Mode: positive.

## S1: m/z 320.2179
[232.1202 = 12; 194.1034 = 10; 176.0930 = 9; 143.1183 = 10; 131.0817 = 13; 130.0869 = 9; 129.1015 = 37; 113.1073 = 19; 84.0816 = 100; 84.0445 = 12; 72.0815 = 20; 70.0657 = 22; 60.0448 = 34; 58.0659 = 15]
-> Fragments with one fitting formula: 143.1183 C7H15N2O+, 131.0817 C5H11N2O2+, 130.0869 C6H12NO2+, 113.1073 C6H13N2+, 84.0816 C5H10N+, 84.0445 C4H6NO+, 72.0815 C4H10N+, 70.0657 C4H8N+, 60.0448 C2H6NO+, 58.0659 C3H8N+. No confident formula. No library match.

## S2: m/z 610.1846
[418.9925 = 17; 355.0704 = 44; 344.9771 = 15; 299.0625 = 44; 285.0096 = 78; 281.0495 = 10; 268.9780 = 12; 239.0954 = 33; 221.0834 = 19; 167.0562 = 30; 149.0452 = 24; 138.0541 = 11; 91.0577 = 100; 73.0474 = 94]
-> Reads as siloxane background ion. (p = 0.95).

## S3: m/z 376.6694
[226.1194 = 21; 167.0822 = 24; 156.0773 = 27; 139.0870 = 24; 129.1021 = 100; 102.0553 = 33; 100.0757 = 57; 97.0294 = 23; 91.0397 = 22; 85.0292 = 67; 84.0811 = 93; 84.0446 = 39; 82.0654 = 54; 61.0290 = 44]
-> Fragments with one fitting formula: 167.0822 C8H11N2O2+, 156.0773 C6H10N3O2+, 139.0870 C7H11N2O+, 102.0553 C4H8NO2+, 100.0757 C5H10NO+, 97.0294 C5H5O2+, 91.0397 C3H7O3+, 85.0292 C4H5O2+, 84.0811 C5H10N+, 84.0446 C4H6NO+, 82.0654 C5H8N+, 61.0290 C2H5O2+. No confident formula. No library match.

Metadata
Study organism: Rattus norvegicus
Acquired on: Thermo Q Exactive HF-X Orbitrap
Sample metadata: method: positive ion mode, reversed phase HSS T3; chromatography: Reversed phase; ACQUITY UPLC HSS T3 (100 x 2.1mm,1.8um); material: Rat H9C2 cell line
Title: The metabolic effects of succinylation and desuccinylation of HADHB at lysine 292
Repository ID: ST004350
